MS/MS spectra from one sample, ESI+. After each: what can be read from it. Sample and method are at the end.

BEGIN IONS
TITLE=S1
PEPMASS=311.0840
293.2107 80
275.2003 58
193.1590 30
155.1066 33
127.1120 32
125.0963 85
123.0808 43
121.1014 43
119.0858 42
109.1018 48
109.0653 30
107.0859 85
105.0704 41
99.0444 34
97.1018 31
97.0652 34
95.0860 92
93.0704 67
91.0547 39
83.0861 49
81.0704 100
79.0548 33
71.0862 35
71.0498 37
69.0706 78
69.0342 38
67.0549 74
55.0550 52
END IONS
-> Low-mass fragments fit 119.0858 C9H11+, 109.1018 C8H13+, 107.0859 C8H11+, 105.0704 C8H9+, 97.1018 C7H13+, 95.0860 C7H11+, 93.0704 C7H9+, 91.0547 C7H7+, 83.0861 C6H11+, 81.0704 C6H9+, 79.0548 C6H7+, 71.0862 C5H11+, 71.0498 C4H7O+, 69.0706 C5H9+, 69.0342 C4H5O+, 67.0549 C5H7+, 55.0550 C4H7+. Commonly read as 91.0547 (benzyl or tropylium), though other structures fit. Ranked ion formulas (unconfirmed): C19H16ClO2+ (score 0.40, explains 89%); C18H16O3P+ (score 0.39, explains 89%). Eluted at 409 s.

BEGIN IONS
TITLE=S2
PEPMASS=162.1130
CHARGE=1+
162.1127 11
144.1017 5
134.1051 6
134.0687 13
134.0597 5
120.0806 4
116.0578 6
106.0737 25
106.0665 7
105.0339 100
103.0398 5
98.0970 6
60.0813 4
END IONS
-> Tentative composition C7H16NO3+. Some main peaks are unassigned, so the spectrum may be mixed. Eluted at 409 s.

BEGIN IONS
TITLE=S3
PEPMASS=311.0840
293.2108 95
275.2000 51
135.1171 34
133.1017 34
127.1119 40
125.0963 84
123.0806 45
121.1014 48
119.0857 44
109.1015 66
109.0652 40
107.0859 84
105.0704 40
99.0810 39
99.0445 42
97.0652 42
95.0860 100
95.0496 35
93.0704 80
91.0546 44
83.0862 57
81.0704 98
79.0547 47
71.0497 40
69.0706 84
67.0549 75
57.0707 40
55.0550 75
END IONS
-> Low-mass fragments fit 119.0857 C9H11+, 109.1015 C8H13+, 107.0859 C8H11+, 105.0704 C8H9+, 95.0860 C7H11+, 93.0704 C7H9+, 91.0546 C7H7+, 83.0862 C6H11+, 81.0704 C6H9+, 79.0547 C6H7+, 71.0497 C4H7O+, 69.0706 C5H9+, 67.0549 C5H7+, 57.0707 C4H9+, 55.0550 C4H7+. Commonly read as 91.0546 (benzyl or tropylium), though other structures fit. Eluted at 409 s.

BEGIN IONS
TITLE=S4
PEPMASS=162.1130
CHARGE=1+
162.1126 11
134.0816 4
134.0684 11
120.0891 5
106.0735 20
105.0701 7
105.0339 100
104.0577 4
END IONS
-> Tentative composition C7H16NO3+. Some main peaks are unassigned, so the spectrum may be mixed. Eluted at 410 s.

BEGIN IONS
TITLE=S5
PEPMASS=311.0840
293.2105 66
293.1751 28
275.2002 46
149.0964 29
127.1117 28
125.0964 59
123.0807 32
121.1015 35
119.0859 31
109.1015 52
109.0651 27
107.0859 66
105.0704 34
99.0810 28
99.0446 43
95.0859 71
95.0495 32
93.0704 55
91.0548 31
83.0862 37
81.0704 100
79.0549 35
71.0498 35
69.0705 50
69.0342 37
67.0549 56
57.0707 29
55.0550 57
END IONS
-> Low-mass fragments fit 119.0859 C9H11+, 109.1015 C8H13+, 107.0859 C8H11+, 105.0704 C8H9+, 99.0446 C5H7O2+, 95.0859 C7H11+, 93.0704 C7H9+, 91.0548 C7H7+, 83.0862 C6H11+, 81.0704 C6H9+, 79.0549 C6H7+, 71.0498 C4H7O+, 69.0705 C5H9+, 69.0342 C4H5O+, 67.0549 C5H7+, 57.0707 C4H9+, 55.0550 C4H7+. Commonly read as 91.0548 (benzyl or tropylium), though other structures fit. Eluted at 410 s.

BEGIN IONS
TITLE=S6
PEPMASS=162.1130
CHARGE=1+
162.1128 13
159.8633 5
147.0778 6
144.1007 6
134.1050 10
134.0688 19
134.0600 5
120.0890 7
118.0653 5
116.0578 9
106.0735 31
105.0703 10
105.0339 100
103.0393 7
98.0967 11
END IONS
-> Tentative composition C7H16NO3+. This scan alone may not settle the call. Some main peaks are unassigned, so the spectrum may be mixed. Eluted at 410 s.

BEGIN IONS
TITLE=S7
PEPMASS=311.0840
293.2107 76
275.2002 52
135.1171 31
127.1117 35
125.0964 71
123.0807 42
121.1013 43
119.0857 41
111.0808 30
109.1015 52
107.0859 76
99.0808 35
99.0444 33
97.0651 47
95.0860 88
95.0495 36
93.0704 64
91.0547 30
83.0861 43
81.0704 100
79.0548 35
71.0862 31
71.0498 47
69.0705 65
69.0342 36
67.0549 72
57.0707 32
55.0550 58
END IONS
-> Low-mass fragments fit 119.0857 C9H11+, 109.1015 C8H13+, 107.0859 C8H11+, 95.0860 C7H11+, 93.0704 C7H9+, 91.0547 C7H7+, 83.0861 C6H11+, 81.0704 C6H9+, 79.0548 C6H7+, 71.0862 C5H11+, 71.0498 C4H7O+, 69.0705 C5H9+, 69.0342 C4H5O+, 67.0549 C5H7+, 57.0707 C4H9+, 55.0550 C4H7+. Commonly read as 91.0547 (benzyl or tropylium), though other structures fit. Ranked ion formulas (unconfirmed): C18H16O3P+ (score 0.40, explains 89%); C19H16ClO2+ (score 0.36, explains 89%). Eluted at 411 s.

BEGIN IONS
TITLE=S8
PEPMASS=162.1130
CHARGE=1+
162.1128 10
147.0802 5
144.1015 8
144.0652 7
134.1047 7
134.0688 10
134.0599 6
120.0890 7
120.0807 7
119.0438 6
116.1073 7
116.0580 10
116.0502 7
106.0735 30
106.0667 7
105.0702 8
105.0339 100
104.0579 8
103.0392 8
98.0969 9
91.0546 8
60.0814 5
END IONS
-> Tentative composition C7H16NO3+. Some main peaks are unassigned, so the spectrum may be mixed. Eluted at 411 s.

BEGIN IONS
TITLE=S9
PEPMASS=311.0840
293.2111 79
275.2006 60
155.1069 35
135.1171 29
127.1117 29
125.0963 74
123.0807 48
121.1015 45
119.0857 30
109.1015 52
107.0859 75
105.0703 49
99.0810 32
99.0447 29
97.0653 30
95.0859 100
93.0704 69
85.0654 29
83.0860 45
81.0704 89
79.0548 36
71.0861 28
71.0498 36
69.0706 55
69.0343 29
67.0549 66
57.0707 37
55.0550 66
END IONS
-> Low-mass fragments fit 119.0857 C9H11+, 109.1015 C8H13+, 107.0859 C8H11+, 105.0703 C8H9+, 99.0810 C6H11O+, 99.0447 C5H7O2+, 95.0859 C7H11+, 93.0704 C7H9+, 85.0654 C5H9O+, 83.0860 C6H11+, 81.0704 C6H9+, 79.0548 C6H7+, 71.0861 C5H11+, 71.0498 C4H7O+, 69.0706 C5H9+, 69.0343 C4H5O+, 67.0549 C5H7+, 57.0707 C4H9+, 55.0550 C4H7+. Eluted at 411 s.

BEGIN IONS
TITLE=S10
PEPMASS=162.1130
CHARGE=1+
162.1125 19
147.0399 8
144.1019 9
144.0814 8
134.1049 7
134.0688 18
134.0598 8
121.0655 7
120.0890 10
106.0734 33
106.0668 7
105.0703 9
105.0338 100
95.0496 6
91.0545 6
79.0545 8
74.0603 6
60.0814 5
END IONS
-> The ion is C7H16NO3+. This scan alone may not settle the call. Some main peaks are unassigned, so the spectrum may be mixed. Eluted at 411 s.

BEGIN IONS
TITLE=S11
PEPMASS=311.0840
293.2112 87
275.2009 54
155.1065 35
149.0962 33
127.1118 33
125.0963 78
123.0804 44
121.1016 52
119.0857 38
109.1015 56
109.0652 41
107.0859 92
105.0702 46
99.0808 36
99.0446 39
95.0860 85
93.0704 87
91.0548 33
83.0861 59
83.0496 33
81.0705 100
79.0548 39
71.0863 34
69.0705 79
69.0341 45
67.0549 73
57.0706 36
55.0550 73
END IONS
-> Low-mass fragments fit 119.0857 C9H11+, 109.1015 C8H13+, 107.0859 C8H11+, 105.0702 C8H9+, 95.0860 C7H11+, 93.0704 C7H9+, 91.0548 C7H7+, 83.0861 C6H11+, 81.0705 C6H9+, 79.0548 C6H7+, 71.0863 C5H11+, 69.0705 C5H9+, 69.0341 C4H5O+, 67.0549 C5H7+, 57.0706 C4H9+, 55.0550 C4H7+. Commonly read as 91.0548 (benzyl or tropylium), though other structures fit. Ranked ion formulas (unconfirmed): C18H16O3P+ (score 0.40, explains 89%); C19H16ClO2+ (score 0.36, explains 89%). Eluted at 412 s.

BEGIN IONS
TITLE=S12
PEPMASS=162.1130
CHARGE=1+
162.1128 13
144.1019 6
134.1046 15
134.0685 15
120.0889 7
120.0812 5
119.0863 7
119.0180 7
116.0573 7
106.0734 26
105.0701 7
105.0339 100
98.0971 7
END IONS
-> Tentative composition C7H16NO3+. Some main peaks are unassigned, so the spectrum may be mixed. Eluted at 412 s.

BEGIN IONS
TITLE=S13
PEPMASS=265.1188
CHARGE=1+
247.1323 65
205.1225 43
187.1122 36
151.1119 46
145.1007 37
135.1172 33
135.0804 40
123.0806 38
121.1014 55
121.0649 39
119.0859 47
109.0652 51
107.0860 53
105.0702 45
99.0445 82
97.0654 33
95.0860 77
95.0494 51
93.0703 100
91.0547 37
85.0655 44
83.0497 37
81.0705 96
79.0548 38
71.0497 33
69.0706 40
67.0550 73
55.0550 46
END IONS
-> The ion is C13H17N2O4+. This scan alone may not settle the call. Confidence 0.93. Eluted at 412 s.
Peak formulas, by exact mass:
- m/z 55.0550 C4H7+
- m/z 67.0550 C5H7+
- m/z 69.0706 C5H9+
- m/z 71.0497 C4H7O+
- m/z 79.0548 C6H7+
- m/z 81.0705 C6H9+
- m/z 83.0497 C5H7O+
- m/z 85.0655 C5H9O+
- m/z 91.0547 C7H7+
- m/z 93.0703 C7H9+
- m/z 95.0494 C6H7O+
- m/z 95.0860 C7H11+
- m/z 97.0654 C6H9O+
- m/z 99.0445 C5H7O2+
- m/z 105.0702 C8H9+
- m/z 107.0860 C8H11+
- m/z 109.0652 C7H9O+
- m/z 119.0859 C9H11+
- m/z 121.0649 C8H9O+
- m/z 123.0806 C8H11O+
- m/z 135.0804 C9H11O+
- m/z 135.1172 C10H15+
- m/z 145.1007 C11H13+
- m/z 151.1119 C10H15O+

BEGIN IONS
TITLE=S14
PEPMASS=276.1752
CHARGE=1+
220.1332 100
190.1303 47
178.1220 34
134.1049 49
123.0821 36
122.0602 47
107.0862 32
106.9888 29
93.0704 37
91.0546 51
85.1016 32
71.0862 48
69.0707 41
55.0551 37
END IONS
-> The ion is C20H22N+. This scan alone may not settle the call. Eluted at 412 s.

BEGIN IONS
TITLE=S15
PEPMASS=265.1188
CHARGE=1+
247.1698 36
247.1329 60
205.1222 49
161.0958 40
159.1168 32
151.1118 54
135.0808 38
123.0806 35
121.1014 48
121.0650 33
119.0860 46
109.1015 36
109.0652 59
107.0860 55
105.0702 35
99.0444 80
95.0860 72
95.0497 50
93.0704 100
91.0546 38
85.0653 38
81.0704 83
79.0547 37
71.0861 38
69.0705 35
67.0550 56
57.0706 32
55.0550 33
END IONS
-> The ion is C13H17N2O4+. This scan alone may not settle the call. Confidence 0.93. Eluted at 413 s.
Peak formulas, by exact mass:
- m/z 55.0550 C4H7+
- m/z 57.0706 C4H9+
- m/z 67.0550 C5H7+
- m/z 69.0705 C5H9+
- m/z 71.0861 C5H11+
- m/z 79.0547 C6H7+
- m/z 81.0704 C6H9+
- m/z 85.0653 C5H9O+
- m/z 91.0546 C7H7+
- m/z 93.0704 C7H9+
- m/z 95.0497 C6H7O+
- m/z 95.0860 C7H11+
- m/z 99.0444 C5H7O2+
- m/z 105.0702 C8H9+
- m/z 107.0860 C8H11+
- m/z 109.0652 C7H9O+
- m/z 109.1015 C8H13+
- m/z 119.0860 C9H11+
- m/z 121.0650 C8H9O+
- m/z 123.0806 C8H11O+
- m/z 135.0808 C9H11O+
- m/z 151.1118 C10H15O+
- m/z 159.1168 C12H15+
- m/z 161.0958 C11H13O+

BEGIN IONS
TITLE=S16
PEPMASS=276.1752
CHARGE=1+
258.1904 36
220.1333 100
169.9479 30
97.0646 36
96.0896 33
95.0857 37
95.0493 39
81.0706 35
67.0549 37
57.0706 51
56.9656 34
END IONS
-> Tentative composition C20H22N+. This scan alone may not settle the call. Eluted at 413 s.

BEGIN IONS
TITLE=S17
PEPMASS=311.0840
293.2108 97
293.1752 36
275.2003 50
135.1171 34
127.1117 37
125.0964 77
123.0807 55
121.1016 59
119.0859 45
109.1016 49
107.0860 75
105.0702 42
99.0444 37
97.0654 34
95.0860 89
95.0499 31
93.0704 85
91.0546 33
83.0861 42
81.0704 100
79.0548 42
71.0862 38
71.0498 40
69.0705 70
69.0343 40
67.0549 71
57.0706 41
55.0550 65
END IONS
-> Low-mass fragments fit 119.0859 C9H11+, 109.1016 C8H13+, 107.0860 C8H11+, 105.0702 C8H9+, 97.0654 C6H9O+, 95.0860 C7H11+, 95.0499 C6H7O+, 93.0704 C7H9+, 91.0546 C7H7+, 83.0861 C6H11+, 81.0704 C6H9+, 79.0548 C6H7+, 71.0862 C5H11+, 71.0498 C4H7O+, 69.0705 C5H9+, 69.0343 C4H5O+, 67.0549 C5H7+, 57.0706 C4H9+, 55.0550 C4H7+. Commonly read as 91.0546 (benzyl or tropylium), though other structures fit. Eluted at 413 s.

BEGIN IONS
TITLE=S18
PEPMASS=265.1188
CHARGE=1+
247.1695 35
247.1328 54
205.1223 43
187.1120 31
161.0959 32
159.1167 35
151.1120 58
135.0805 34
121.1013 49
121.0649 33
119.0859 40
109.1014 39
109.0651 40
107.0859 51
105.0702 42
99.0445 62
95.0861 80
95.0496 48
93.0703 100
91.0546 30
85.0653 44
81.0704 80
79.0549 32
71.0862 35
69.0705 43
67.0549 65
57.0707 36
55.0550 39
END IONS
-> The ion is C13H17N2O4+. This scan alone may not settle the call. Confidence 0.93. Eluted at 414 s.
Peak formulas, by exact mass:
- m/z 55.0550 C4H7+
- m/z 57.0707 C4H9+
- m/z 67.0549 C5H7+
- m/z 69.0705 C5H9+
- m/z 71.0862 C5H11+
- m/z 79.0549 C6H7+
- m/z 81.0704 C6H9+
- m/z 85.0653 C5H9O+
- m/z 91.0546 C7H7+
- m/z 93.0703 C7H9+
- m/z 95.0496 C6H7O+
- m/z 95.0861 C7H11+
- m/z 99.0445 C5H7O2+
- m/z 105.0702 C8H9+
- m/z 107.0859 C8H11+
- m/z 109.0651 C7H9O+
- m/z 109.1014 C8H13+
- m/z 119.0859 C9H11+
- m/z 121.0649 C8H9O+
- m/z 135.0805 C9H11O+
- m/z 151.1120 C10H15O+
- m/z 159.1167 C12H15+
- m/z 161.0959 C11H13O+

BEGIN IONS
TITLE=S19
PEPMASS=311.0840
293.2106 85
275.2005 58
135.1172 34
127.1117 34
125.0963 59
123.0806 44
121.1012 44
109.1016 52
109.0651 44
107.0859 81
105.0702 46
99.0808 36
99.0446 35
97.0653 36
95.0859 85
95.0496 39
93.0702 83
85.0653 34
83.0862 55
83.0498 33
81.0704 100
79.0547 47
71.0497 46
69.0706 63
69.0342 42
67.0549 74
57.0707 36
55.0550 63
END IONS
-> Low-mass fragments fit 109.1016 C8H13+, 107.0859 C8H11+, 105.0702 C8H9+, 99.0446 C5H7O2+, 95.0859 C7H11+, 93.0702 C7H9+, 83.0862 C6H11+, 83.0498 C5H7O+, 81.0704 C6H9+, 79.0547 C6H7+, 71.0497 C4H7O+, 69.0706 C5H9+, 69.0342 C4H5O+, 67.0549 C5H7+, 57.0707 C4H9+, 55.0550 C4H7+. Eluted at 414 s.

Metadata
Source given for the study: chemicals
Acquired on: Q Exactive Plus
Sample: time: 10080 min; setting: Bench surface; material: carnitine; dose: 10 uM
Data set: Swabbing Project Massive Documents data
Repository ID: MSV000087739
